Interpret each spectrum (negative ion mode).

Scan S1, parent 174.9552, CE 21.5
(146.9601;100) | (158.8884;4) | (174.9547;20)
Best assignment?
Likely inorganic or metal-containing ion. Elutes at 1455 s.

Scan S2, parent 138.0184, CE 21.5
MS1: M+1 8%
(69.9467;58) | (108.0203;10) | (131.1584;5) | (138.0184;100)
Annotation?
Likely inorganic or metal-containing ion. This scan alone may not settle the call. Elutes at 1456 s.

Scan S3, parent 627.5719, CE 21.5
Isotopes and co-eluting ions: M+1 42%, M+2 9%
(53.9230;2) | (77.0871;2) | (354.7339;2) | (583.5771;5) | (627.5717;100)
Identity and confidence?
Likely inorganic or metal-containing ion. Elutes at 1464 s.

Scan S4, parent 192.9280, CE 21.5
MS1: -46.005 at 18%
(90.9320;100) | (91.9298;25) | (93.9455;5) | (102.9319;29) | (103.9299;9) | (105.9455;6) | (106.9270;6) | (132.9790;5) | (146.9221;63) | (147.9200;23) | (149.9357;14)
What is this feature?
Likely inorganic or metal-containing ion. Elutes at 1465 s.

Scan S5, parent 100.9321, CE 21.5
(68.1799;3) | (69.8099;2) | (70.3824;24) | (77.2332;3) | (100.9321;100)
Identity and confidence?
Likely inorganic or metal-containing ion. This scan alone may not settle the call. Elutes at 1465 s.

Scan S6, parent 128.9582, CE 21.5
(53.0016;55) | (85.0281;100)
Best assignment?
Likely inorganic or metal-containing ion. This scan alone may not settle the call. The spectrum may be mixed. Elutes at 1466 s.

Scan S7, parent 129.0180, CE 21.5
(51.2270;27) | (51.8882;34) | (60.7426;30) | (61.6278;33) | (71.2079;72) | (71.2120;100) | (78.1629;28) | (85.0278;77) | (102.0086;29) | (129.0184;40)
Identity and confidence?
Likely inorganic or metal-containing ion. This scan alone may not settle the call. The spectrum may be mixed. Elutes at 1466 s.

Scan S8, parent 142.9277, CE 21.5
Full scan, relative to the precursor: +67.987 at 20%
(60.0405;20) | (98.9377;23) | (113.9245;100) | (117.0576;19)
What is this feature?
Likely inorganic or metal-containing ion. Elutes at 1468 s.

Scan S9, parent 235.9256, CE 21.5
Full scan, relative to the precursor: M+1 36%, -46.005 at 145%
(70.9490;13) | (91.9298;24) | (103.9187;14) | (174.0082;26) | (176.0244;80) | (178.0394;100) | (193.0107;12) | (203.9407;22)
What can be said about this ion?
Likely inorganic or metal-containing ion. This scan alone may not settle the call. Elutes at 1468 s.

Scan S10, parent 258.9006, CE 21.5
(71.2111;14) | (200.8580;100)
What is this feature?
Likely inorganic or metal-containing ion. This scan alone may not settle the call. Elutes at 1468 s.

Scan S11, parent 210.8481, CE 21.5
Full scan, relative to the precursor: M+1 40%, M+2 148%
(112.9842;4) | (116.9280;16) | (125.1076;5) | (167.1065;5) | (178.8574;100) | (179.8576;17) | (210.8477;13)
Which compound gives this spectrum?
Likely inorganic or metal-containing ion. Elutes at 1470 s.

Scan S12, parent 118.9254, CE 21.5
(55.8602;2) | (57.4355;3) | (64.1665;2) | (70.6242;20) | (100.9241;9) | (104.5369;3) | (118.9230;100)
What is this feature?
Likely inorganic or metal-containing ion. This scan alone may not settle the call. The spectrum may be mixed. Elutes at 1470 s.

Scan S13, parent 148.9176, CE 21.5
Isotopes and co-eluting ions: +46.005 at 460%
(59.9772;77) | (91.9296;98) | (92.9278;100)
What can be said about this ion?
Likely inorganic or metal-containing ion. Elutes at 1470 s.

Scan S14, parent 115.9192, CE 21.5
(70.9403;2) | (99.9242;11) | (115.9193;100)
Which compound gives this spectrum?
Likely inorganic or metal-containing ion. This scan alone may not settle the call. Elutes at 1470 s.

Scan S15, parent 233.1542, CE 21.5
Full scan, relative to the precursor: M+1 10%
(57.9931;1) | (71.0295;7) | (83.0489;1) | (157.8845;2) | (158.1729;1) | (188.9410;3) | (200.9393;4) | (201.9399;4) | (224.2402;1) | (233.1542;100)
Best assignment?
Likely inorganic or metal-containing ion. This scan alone may not settle the call. Elutes at 1471 s.

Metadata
Species: Solanum lycopersicum
Mass spectrometer: Thermo Q Exactive Plus Orbitrap
Study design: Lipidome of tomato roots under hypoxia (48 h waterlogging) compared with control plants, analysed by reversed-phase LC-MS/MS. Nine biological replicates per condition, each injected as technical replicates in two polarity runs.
Run details: strain: Moneymaker; treatment: control (no waterlogging); method: C30 reversed phase, negative mode; material: roots; extract: isopropanol/chloroform/methanol lipid extraction
Dataset: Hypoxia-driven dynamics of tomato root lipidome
